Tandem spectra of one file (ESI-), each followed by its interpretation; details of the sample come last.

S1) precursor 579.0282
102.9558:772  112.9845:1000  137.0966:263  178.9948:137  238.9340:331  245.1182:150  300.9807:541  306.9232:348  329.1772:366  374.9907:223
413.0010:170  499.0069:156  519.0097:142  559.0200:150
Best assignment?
Reads as inorganic or metal-containing ion. This scan alone may not settle the call. The spectrum may be mixed. Retention 6.7 min. CE 40.

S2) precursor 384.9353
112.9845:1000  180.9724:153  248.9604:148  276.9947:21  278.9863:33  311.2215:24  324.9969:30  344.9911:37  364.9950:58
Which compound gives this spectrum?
Likely salt cluster ion: C6O6F9Na2-. Retention 6.7 min. CE 40.

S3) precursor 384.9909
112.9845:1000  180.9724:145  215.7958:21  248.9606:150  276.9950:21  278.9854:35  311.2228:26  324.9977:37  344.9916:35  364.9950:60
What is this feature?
Reads as inorganic or metal-containing ion. The spectrum may be mixed. Retention 6.7 min. CE 40.

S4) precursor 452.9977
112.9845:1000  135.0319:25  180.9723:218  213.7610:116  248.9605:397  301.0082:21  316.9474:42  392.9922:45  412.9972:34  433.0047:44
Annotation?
Reads as inorganic or metal-containing ion. The spectrum may be mixed. Retention 6.7 min. CE 40.

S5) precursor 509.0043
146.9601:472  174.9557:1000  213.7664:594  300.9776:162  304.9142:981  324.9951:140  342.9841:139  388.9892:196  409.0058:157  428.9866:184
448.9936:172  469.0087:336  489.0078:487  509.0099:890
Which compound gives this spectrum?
Reads as inorganic or metal-containing ion. This scan alone may not settle the call. The spectrum may be mixed. Retention 6.7 min. CE 40.

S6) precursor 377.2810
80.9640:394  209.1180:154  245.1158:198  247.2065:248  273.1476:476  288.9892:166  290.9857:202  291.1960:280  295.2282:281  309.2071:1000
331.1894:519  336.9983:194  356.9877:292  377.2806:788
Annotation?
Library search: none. No formula scored well. The spectrum may be mixed. Retention 6.8 min. CE 40.

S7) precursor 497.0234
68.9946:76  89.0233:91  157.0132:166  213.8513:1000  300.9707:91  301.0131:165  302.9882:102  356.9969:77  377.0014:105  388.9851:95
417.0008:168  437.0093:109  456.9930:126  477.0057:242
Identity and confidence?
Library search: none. No formula scored well. The spectrum may be mixed. Retention 6.8 min. CE 40.

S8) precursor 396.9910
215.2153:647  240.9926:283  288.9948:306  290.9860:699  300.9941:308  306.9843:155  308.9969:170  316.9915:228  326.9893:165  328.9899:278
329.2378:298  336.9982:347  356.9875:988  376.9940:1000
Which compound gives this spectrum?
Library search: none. No formula scored well. The spectrum may be mixed. Retention 6.9 min. CE 40.

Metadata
Organism: Triticum aestivum
Mass spectrometer: Thermo Q Exactive HF-X Orbitrap
Preparation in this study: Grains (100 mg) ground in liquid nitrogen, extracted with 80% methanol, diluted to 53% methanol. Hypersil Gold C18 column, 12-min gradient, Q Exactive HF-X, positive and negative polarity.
This injection: method: negative polarity, C18; strain: Zhoumai 22; extract: 80% methanol; material: grain; cultivar: ZM22
Dataset: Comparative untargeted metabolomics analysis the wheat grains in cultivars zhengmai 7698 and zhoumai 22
